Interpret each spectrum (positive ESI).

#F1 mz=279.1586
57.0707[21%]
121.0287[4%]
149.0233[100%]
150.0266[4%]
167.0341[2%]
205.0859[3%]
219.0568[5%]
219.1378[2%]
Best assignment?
Likely formula C16H22O4 ([M+H]+, ion C16H23O4+). Likely class: Benzene and substituted derivatives. tR 14.9 min.
Chance of each structure for C16H22O4 [M+H]+: Dibutyl phthalate, CCCCOC(=O)c1ccccc1C(=O)OCCCC: 0.30; Diisobutyl phthalate, CC(C)COC(=O)c1ccccc1C(=O)OCC(C)C: 0.11; not listed: 0.59

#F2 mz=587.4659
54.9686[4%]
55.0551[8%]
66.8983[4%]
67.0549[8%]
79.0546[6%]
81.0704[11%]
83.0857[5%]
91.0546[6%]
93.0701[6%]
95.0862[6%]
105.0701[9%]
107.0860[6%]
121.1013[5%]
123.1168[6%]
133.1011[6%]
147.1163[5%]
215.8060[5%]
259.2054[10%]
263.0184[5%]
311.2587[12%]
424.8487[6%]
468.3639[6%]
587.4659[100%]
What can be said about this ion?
Best ion formula, uncertain: C37H63O5+. tR 15.1 min.

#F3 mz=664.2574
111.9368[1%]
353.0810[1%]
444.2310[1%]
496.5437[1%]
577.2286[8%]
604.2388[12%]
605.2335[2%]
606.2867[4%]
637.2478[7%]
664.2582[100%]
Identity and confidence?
Mass differences fit HCN to 637.2478, C2H4O2 to 604.2388. tR 15.2 min.

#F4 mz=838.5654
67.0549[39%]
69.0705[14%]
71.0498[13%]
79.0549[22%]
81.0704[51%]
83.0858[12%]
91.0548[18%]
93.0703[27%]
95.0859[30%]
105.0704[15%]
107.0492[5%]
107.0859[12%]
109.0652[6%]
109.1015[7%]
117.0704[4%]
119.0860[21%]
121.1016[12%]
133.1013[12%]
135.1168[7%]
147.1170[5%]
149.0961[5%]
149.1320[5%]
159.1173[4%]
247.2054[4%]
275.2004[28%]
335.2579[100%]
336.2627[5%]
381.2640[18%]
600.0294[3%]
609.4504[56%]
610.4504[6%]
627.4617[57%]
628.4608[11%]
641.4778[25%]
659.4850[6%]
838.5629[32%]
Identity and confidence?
By mass alone: 95.0859 C7H11+, 93.0703 C7H9+, 81.0704 C6H9+, 79.0549 C6H7+, 67.0549 C5H7+. tR 14.8 min.

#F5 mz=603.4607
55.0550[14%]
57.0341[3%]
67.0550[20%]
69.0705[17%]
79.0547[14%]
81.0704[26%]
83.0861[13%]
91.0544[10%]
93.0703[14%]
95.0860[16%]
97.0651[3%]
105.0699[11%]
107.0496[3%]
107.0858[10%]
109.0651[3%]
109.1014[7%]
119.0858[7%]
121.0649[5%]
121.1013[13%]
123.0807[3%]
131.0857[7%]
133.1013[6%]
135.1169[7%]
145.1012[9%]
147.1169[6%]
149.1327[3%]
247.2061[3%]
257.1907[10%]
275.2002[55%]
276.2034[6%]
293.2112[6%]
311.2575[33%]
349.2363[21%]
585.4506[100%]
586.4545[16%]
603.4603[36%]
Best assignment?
Best ion formula, uncertain: C37H63O6+. tR 14.9 min.

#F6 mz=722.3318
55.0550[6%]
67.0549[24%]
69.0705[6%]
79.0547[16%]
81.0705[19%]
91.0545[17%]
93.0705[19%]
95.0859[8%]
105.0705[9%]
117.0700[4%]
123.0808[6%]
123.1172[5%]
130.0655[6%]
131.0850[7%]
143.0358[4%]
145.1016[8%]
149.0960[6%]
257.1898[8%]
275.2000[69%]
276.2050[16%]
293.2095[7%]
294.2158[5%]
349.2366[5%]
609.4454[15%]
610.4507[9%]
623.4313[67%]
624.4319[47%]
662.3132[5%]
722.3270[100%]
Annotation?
By mass alone: 93.0705 C7H9+, 91.0545 C7H7+, 81.0705 C6H9+, 79.0547 C6H7+, 67.0549 C5H7+. tR 14.9 min.

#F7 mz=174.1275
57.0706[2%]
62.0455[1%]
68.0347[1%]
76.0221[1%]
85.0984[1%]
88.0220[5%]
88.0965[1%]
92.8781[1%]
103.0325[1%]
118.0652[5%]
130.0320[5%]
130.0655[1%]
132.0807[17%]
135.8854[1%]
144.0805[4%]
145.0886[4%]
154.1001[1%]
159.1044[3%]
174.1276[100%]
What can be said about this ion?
Mass differences fit C3H6 to 132.0807, C4H8 to 118.0652. [M+H]+ of C12H15N; best candidate, uncertain: 2,2,4-Trimethyl-1,2-dihydroquinoline, CC1=CC(C)(C)Nc2ccccc21. Likely class: Quinolines and derivatives. tR 15.5 min.
Chance of each structure for C12H15N [M+H]+: 2,2,4-Trimethyl-1,2-dihydroquinoline, CC1=CC(C)(C)Nc2ccccc21: 0.57; not listed: 0.43

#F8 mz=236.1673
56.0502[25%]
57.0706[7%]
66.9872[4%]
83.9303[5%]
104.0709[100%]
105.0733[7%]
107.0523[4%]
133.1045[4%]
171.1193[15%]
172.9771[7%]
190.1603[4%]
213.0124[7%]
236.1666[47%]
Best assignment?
By mass alone: 104.0709 C4H10NO2+. Formula candidates: C11H26NO2S+, score 0.47. tR 14.9 min.

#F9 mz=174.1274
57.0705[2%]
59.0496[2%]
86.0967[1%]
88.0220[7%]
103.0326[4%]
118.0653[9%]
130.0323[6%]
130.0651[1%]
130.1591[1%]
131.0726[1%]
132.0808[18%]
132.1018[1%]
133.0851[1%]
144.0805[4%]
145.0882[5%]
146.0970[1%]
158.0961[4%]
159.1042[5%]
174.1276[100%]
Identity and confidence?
Mass differences fit C3H6 to 132.0808, C4H8 to 118.0653. Likely formula C12H15N ([M+H]+, ion C12H16N+). tR 15.0 min.

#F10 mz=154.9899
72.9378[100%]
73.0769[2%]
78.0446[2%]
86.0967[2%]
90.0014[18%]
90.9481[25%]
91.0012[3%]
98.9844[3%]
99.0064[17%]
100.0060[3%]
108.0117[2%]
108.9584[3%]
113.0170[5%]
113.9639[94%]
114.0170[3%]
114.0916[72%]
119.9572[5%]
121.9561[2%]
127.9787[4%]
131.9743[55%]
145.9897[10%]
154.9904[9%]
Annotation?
Reads as iron adduct ion (FeC4H7N2O+). tR 15.2 min.

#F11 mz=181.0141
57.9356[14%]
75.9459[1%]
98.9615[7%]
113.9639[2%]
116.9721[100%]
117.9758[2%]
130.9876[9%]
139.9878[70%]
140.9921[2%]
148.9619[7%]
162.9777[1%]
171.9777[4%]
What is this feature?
Reads as inorganic or metal-containing ion. tR 15.5 min.

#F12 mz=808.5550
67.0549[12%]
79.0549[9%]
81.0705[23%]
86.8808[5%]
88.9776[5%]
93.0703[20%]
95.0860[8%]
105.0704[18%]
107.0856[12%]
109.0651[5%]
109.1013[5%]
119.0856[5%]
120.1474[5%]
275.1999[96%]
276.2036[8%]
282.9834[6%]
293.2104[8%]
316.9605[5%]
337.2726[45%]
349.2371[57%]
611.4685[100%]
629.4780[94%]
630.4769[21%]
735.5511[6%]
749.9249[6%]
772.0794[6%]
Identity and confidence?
By mass alone: 107.0856 C8H11+, 105.0704 C8H9+, 93.0703 C7H9+, 81.0705 C6H9+, 67.0549 C5H7+. tR 15.1 min.

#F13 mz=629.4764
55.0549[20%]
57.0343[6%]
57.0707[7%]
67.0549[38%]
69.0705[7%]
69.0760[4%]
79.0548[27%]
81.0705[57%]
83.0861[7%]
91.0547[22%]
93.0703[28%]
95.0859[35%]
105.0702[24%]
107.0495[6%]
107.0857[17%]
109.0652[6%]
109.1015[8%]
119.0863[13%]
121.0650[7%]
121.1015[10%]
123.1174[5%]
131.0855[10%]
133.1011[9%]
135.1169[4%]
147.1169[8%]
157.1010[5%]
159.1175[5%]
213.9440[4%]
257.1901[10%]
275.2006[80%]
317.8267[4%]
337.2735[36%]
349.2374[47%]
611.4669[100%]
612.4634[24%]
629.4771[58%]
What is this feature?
Mass differences fit H2O to 611.4669. Best ion formula, uncertain: C39H65O6+. tR 15.1 min.

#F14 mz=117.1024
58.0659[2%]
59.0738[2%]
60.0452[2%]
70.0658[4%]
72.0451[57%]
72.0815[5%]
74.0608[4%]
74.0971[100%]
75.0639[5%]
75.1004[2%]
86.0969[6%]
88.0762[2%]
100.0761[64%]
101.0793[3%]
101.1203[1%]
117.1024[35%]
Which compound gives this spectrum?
Mass differences fit NH3 to 100.0761, HNCO to 74.0971, C2H7N to 72.0451. [M+H]+ of C5H12N2O, probably 1,1-diethylurea, CCN(CC)C(N)=O. Likely class: Organic carbonic acids and derivatives. tR 15.3 min.
Chance of each structure for C5H12N2O [M+H]+: 1,1-diethylurea, CCN(CC)C(N)=O: 0.74; not listed: 0.26

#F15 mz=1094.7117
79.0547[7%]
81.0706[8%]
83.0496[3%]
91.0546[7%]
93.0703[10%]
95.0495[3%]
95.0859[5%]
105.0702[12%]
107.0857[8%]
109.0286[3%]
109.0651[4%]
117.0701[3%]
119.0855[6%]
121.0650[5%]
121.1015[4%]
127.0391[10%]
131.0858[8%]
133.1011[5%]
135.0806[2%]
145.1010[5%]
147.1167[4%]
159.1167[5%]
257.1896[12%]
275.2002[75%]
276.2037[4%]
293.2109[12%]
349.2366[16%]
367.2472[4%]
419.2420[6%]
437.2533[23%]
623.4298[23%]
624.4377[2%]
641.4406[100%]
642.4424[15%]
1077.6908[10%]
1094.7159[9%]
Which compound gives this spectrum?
Mass differences fit NH3 to 1077.6908. By mass alone: 131.0858 C10H11+, 127.0391 C6H7O3+, 107.0857 C8H11+, 105.0702 C8H9+, 93.0703 C7H9+. tR 15.0 min.

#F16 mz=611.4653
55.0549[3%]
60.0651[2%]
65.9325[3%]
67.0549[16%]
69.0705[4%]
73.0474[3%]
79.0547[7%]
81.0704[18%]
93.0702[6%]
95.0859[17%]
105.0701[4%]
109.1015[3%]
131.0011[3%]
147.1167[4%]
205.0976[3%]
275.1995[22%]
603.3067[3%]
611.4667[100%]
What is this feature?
Best ion formula, uncertain: C39H63O5+. This scan alone may not settle the call. tR 15.1 min.

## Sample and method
Run details: run type: pooled QC
Dataset: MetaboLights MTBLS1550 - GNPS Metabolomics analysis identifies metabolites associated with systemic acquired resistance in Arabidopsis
Keywords: GNPS Metabolomics MetaboLights
